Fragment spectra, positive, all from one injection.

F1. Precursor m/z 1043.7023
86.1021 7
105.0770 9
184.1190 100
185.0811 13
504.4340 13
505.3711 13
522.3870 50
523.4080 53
Composition C52H105N2O14P2+; not identified further. This scan alone may not settle the call. RT 966 s.

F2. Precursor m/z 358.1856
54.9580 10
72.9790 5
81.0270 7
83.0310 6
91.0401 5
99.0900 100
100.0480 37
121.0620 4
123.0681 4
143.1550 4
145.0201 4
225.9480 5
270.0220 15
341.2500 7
Composition C17H28NO7+; not identified further. This scan alone may not settle the call. RT 966 s.

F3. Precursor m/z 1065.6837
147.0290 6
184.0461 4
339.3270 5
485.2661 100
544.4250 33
Probably LPC 18:1, C26H52NO7P, as [2M+Na]+. This ion alone may not settle the call. Estimated probability 0.77. RT 967 s.

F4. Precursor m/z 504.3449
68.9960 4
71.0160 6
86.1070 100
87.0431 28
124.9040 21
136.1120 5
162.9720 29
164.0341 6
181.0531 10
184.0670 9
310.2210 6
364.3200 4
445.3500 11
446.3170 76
Best ion formula, uncertain: C26H51NO6P+. Much of the strong signal is not assigned to this ion. RT 967 s.

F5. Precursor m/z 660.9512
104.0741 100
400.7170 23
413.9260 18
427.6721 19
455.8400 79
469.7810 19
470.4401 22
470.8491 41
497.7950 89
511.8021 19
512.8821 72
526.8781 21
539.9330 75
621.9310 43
Reads as inorganic or metal-containing ion. Estimated probability 0.65. RT 967 s.

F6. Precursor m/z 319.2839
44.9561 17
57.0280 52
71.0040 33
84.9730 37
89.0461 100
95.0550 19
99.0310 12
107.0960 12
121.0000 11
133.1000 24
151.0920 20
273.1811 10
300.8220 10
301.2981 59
Composition C18H39O4+; not identified further. This scan alone may not settle the call. Much of the strong signal is not assigned to this ion. RT 969 s.

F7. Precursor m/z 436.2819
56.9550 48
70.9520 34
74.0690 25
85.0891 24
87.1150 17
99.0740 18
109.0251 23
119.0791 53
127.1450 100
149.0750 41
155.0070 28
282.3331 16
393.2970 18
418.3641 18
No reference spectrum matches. No formula scored well. RT 970 s.

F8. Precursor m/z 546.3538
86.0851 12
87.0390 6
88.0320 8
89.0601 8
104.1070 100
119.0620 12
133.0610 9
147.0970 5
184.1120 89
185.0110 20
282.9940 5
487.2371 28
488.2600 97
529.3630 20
A weak lead: LPC 18:0, C26H54NO7P, [M+Na]+. Estimated probability 0.56. RT 970 s.
Annotated peaks: 104.1070 = C5H14NO+; 184.1120 = C13H14N+

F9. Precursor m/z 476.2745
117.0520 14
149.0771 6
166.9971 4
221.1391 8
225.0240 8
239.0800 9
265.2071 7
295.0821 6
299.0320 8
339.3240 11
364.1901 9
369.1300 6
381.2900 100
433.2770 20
Best ion formula, uncertain: C21H44NNaO7P+. This ion alone may not settle the call. Much of the strong signal is not assigned to this ion. RT 971 s.

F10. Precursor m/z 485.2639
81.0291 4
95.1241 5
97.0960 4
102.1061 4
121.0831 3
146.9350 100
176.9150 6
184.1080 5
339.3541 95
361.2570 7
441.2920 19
Best ion formula, uncertain: C23H43NaO7P+. This ion alone may not settle the call. RT 972 s.

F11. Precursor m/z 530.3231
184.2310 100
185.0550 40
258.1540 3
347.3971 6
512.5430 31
Best ion formula, uncertain: C27H49NO7P+. This scan alone may not settle the call. Much of the strong signal is not assigned to this ion. RT 973 s.

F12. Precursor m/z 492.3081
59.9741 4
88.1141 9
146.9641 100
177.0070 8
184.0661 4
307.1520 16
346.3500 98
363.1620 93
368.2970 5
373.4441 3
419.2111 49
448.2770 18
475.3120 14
Best ion formula, uncertain: C24H47NO7P+. This ion alone may not settle the call. RT 973 s.

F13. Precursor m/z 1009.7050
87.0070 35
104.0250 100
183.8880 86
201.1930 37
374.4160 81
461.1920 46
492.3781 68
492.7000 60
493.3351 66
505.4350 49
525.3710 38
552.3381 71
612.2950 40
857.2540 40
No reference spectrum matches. No formula scored well. RT 973 s.

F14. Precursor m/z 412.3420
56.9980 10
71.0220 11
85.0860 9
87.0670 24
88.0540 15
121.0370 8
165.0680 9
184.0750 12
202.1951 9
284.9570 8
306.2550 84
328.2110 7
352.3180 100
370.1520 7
Best ion formula, uncertain: C24H46NO4+. RT 974 s.

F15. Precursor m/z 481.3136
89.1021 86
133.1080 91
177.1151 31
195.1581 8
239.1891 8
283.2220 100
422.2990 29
Best ion formula, uncertain: C23H47NO7P+. What was isolated is the M+1 isotope of that ion. RT 974 s.

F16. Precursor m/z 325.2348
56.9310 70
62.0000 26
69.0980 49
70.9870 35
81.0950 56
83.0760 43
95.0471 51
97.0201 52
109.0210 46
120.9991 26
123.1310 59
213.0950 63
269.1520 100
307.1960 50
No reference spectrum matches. No formula scored well. RT 974 s.

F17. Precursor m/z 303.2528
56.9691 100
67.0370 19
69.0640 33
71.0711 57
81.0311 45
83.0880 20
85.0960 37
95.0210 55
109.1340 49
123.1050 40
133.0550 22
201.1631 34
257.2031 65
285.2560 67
Best ion formula, uncertain: C17H35O4+. This scan alone may not settle the call. Much of the strong signal is not assigned to this ion. RT 974 s.

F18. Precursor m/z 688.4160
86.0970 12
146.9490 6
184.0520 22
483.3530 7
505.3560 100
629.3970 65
Probably PC 25:1;O2, C33H64NO10P, as [M+Na]+. Estimated probability 0.80. RT 974 s.
Annotated peaks: 86.0970 = C5H12N+

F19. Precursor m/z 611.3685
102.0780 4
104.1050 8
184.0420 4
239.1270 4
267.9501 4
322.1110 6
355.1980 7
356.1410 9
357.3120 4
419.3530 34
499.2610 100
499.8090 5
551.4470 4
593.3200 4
Best ion formula, uncertain: C31H57NaO8P+. This ion alone may not settle the call. RT 974 s.

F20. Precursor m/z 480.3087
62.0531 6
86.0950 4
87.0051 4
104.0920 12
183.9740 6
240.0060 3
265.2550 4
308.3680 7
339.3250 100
Best ion formula, uncertain: C23H47NO7P+. Estimated probability 0.74. RT 975 s.
Annotated peaks: 339.3250 = C22H43O2+

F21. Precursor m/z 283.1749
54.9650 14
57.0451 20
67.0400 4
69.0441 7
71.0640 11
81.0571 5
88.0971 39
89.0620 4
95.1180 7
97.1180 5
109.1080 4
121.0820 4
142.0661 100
Best ion formula, uncertain: C12H27O7+. May be an in-source fragment. RT 976 s.

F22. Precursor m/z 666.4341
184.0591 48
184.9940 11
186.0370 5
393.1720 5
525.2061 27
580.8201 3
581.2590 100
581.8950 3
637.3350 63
Best ion formula, uncertain: C33H65NO10P+. This ion alone may not settle the call. Much of the strong signal is not assigned to this ion. RT 976 s.

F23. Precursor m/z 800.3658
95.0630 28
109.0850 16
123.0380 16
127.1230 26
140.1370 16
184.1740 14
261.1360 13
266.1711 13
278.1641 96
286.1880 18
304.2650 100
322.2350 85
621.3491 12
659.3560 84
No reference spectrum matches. No formula scored well. RT 978 s.

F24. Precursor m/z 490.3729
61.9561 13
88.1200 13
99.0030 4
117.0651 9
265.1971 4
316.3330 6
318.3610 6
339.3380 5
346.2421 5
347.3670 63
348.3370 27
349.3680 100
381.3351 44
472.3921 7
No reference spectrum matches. Tentative formulas, best first: C26H52NO7+ (44% of fragment height). RT 979 s.

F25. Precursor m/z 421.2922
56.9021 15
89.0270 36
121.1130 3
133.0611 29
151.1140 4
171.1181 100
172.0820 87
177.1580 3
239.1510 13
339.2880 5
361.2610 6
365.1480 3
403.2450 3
Composition C23H42NaO5+; not identified further. This ion alone may not settle the call. RT 979 s.

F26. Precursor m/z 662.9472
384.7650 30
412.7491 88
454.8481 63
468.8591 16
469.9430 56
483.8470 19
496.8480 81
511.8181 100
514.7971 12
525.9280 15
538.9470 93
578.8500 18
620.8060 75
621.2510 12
Reads as inorganic or metal-containing ion. Estimated probability 0.65. RT 979 s.

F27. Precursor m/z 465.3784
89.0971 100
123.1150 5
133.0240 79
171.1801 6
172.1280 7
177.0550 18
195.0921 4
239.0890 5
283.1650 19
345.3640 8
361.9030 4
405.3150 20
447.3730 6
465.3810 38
Best ion formula, uncertain: C25H53O7+. This ion alone may not settle the call. RT 979 s.

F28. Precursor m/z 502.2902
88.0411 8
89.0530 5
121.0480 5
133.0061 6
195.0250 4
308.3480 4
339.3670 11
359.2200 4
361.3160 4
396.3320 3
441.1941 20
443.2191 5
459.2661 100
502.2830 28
Composition C23H46NNaO7P+; not identified further. This scan alone may not settle the call. Much of the strong signal is not assigned to this ion. RT 980 s.

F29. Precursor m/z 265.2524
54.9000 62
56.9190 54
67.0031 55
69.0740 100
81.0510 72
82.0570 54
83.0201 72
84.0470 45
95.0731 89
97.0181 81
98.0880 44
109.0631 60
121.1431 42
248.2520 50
Best ion formula, uncertain: C18H33O+. May be an in-source fragment. Much of the strong signal is not assigned to this ion. RT 980 s.

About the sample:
Organism or sample type: Homo sapiens
Acquired on: Orbitrap Eclipse
Method: MS/MS in quadrupole linear ion trap
Material: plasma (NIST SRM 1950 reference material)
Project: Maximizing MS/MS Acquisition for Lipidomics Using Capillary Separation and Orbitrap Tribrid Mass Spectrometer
